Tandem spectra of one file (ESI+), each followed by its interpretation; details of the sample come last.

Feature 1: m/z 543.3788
> 30 %: [543.3795]
10–30 %: [70.0659, 112.1124, 501.3322]
≤ 10 %: [81.0705, 88.1127, 89.0601, 96.9223, 102.0554, 105.0701, 112.8965, 143.0859, 149.1329, 161.1322, 245.0158, 253.1943, 283.0107, 361.0215, 372.2548, 423.9979, 427.2955, 502.3353]
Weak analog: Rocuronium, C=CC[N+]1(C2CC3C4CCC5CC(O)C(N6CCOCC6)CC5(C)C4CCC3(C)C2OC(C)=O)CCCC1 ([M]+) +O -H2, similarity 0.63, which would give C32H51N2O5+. Candidate ion formulas, none certain: C32H51N2O5+ (70% of fragment height). Mass differences fit C3H6 to 501.3322. Small ions: 149.1329 C11H17+, 143.0859 C11H11+, 112.1124 C7H14N+, 105.0701 C8H9+, 102.0554 C4H8NO2+, 89.0601 C4H9O2+, 88.1127 C5H14N+, 70.0659 C4H8N+. Observed at 0.7 min.

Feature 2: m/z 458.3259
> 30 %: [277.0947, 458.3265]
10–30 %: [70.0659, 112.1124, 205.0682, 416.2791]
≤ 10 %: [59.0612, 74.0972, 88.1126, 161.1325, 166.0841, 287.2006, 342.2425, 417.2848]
Mass differences fit C3H6 to 416.2791. Small ions: 161.1325 C12H17+, 112.1124 C7H14N+, 70.0659 C4H8N+. Observed at 0.7 min.

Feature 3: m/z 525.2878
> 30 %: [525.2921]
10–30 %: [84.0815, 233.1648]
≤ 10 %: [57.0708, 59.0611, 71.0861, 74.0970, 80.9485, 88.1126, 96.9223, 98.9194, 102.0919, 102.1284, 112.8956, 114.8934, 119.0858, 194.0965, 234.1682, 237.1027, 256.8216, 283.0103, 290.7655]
Small ions: 119.0858 C9H11+, 102.1284 C6H16N+, 88.1126 C5H14N+, 84.0815 C5H10N+, 74.0970 C4H12N+, 59.0611 C2H7N2+. Observed at 0.7 min.

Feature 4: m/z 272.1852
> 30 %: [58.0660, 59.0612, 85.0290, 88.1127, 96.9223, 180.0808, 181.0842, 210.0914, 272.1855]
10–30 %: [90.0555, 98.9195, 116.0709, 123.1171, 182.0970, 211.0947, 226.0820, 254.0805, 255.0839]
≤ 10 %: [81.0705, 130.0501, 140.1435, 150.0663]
Best ion formula, uncertain: C14H26NO4+. This scan alone may not settle the call. Some main peaks are unassigned, so the spectrum may be mixed. Observed at 0.7 min.

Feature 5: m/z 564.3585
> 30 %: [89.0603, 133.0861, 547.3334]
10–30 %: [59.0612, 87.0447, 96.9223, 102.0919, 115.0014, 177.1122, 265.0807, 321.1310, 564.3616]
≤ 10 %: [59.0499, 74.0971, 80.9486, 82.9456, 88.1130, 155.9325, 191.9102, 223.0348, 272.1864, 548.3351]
Likely dodecaethylene glycol, OCCOCCOCCOCCOCCOCCOCCOCCOCCOCCOCCOCCO (C24H50O13, [M+NH4]+). Observed at 0.7 min.
Chance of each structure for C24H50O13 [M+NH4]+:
- dodecaethylene glycol, OCCOCCOCCOCCOCCOCCOCCOCCOCCOCCOCCOCCO 0.85
- COC(COCCOCCOCCOCCOCCOCCOCCOCCOCCOCCO)OC 0.04
- something else 0.11

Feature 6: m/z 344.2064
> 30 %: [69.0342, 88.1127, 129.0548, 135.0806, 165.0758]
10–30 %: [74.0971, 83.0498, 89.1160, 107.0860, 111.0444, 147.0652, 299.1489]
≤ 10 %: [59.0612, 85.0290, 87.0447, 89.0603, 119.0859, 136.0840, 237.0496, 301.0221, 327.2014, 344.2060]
Best ion formula, uncertain: C17H30NO6+. This spectrum alone may not be enough to confirm it. Observed at 0.7 min.

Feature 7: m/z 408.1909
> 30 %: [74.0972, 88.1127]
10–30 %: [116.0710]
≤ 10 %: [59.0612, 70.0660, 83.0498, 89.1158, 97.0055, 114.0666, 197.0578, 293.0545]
Small ions: 116.0710 C5H10NO2+, 88.1127 C5H14N+, 74.0972 C4H12N+, 70.0660 C4H8N+, 59.0612 C2H7N2+. Observed at 0.7 min.

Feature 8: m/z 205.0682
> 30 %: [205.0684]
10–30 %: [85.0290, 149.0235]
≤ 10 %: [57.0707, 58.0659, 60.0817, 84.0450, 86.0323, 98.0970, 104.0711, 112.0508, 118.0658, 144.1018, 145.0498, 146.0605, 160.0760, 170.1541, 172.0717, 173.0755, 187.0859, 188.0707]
[M+Na]+ of C6H14O6; probably Mannitol, OCC(O)C(O)C(O)C(O)CO or a near isomer. Observed at 0.8 min.

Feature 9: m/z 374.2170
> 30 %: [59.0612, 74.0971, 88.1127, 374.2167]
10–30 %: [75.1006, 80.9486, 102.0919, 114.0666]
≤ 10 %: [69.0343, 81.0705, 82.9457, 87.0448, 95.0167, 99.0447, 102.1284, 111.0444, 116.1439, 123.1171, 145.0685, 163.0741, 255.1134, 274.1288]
Best ion formula, uncertain: C18H32NO7+. This scan alone may not settle the call. Observed at 0.8 min.

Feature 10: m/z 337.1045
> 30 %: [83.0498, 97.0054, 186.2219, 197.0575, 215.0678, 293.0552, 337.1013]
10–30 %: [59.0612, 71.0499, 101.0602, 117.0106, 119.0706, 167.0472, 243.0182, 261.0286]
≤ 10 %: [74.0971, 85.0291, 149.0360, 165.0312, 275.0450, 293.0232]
Small ions: 119.0706 C5H11O3+, 85.0291 C4H5O2+, 83.0498 C5H7O+, 71.0499 C4H7O+, 59.0612 C2H7N2+. Observed at 0.8 min.

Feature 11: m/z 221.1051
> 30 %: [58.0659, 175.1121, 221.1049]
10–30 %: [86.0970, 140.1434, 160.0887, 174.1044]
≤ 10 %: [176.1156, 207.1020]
Small ions: 140.1434 C9H18N+, 86.0970 C5H12N+, 58.0659 C3H8N+. Observed at 0.8 min.

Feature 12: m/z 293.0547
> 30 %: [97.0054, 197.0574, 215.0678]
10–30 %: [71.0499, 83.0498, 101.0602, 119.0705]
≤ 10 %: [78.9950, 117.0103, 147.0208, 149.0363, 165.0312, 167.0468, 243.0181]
Likely formula C7H18O8P2 ([M+H]+, ion C7H19O8P2+). Likely class: Organic phosphonic acids and derivatives. This scan alone may not settle the call. Observed at 0.8 min.
Chance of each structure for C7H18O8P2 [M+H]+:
- CP(=O)(O)OCC(CO)(CO)COP(C)(=O)O 0.37
- something else 0.63

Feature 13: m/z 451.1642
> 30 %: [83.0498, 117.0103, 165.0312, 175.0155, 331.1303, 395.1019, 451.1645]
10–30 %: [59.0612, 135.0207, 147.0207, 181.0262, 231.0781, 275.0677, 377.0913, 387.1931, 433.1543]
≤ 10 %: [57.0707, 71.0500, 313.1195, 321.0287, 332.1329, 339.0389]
Best ion formula, uncertain: C19H33O8P2+. Observed at 0.8 min.

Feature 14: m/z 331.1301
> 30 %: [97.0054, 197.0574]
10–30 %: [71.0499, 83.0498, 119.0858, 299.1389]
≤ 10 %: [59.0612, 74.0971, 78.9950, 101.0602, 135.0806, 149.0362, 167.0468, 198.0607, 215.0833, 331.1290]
Candidate ion formulas, none certain: C15H24O6P+ (84% of fragment height). If right, neutral C15H23O6P, [M+H]+. Small ions: 119.0858 C9H11+, 83.0498 C5H7O+, 71.0499 C4H7O+. Observed at 0.8 min.

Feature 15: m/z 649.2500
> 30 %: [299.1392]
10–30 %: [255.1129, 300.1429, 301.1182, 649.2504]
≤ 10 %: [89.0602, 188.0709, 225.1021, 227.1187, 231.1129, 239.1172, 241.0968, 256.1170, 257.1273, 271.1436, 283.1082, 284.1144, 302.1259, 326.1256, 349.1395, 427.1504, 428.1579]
Best ion formula, uncertain: C33H37N4O10+. Another ion of the same compound would help confirm this. Observed at 0.8 min.

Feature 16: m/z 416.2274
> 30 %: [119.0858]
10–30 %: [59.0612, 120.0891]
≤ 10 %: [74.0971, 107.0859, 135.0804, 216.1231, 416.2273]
Ion formula C20H34NO8+; adduct and structure open. This scan alone may not settle the call. Observed at 0.8 min.

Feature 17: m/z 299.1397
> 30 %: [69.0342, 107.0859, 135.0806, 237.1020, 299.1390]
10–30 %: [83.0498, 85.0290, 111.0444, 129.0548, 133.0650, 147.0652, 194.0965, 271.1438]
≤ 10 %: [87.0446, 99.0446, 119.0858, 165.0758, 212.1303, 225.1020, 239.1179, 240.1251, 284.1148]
Candidate ion formulas, none certain: C17H19N2O3+ (86% of fragment height). Small ions: 119.0858 C9H11+, 107.0859 C8H11+, 87.0446 C4H7O2+, 85.0290 C4H5O2+, 83.0498 C5H7O+, 69.0342 C4H5O+. Observed at 0.8 min.

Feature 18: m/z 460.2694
> 30 %: [119.0858]
10–30 %: [59.0612, 135.0806, 415.2115]
≤ 10 %: [69.0342, 74.0971, 107.0859, 120.0891, 281.1383, 460.2687]
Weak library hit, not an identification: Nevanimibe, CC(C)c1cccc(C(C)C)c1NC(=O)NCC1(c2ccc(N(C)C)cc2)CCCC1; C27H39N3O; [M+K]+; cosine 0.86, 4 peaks. Small ions: 119.0858 C9H11+, 107.0859 C8H11+, 74.0971 C4H12N+, 59.0612 C2H7N2+. Observed at 0.8 min.

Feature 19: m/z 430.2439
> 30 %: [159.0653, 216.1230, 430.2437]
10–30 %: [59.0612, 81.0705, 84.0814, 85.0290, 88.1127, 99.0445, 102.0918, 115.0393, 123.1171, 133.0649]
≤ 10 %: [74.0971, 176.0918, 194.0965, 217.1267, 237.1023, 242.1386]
Likely COC(=O)CCC(=O)OCCN1C(C)(C)CC(OC(=O)CCC(=O)OC)CC1(C)C (C21H35NO8, [M+H]+). Observed at 0.8 min.
Chance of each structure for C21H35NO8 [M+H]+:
- COC(=O)CCC(=O)OCCN1C(C)(C)CC(OC(=O)CCC(=O)OC)CC1(C)C 0.75
- something else 0.25

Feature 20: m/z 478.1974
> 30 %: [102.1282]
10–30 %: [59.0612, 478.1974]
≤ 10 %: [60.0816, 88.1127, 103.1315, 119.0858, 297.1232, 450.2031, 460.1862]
Candidate ion formulas, none certain: C26H28N3O6+ (93% of fragment height). Small ions: 102.1282 C6H16N+, 88.1127 C5H14N+, 59.0612 C2H7N2+. Observed at 0.8 min.

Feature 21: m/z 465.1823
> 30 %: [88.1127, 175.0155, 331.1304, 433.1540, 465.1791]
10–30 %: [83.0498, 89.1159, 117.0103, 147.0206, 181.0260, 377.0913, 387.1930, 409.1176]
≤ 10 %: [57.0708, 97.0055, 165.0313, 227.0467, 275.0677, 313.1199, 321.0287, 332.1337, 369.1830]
Small ions: 88.1127 C5H14N+, 83.0498 C5H7O+. Observed at 0.8 min.

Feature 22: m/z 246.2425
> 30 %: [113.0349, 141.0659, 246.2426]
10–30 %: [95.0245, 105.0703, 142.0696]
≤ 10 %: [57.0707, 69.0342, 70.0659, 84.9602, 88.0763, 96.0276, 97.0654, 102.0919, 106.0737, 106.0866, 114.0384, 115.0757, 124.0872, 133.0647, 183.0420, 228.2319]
Ion formula C14H32NO2+; adduct and structure open. Some main peaks are unassigned, so the spectrum may be mixed. Observed at 0.9 min.

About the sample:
Organism: Homo sapiens
Material: plasma
Extract: chloroform/methanol (2:1)
Dataset: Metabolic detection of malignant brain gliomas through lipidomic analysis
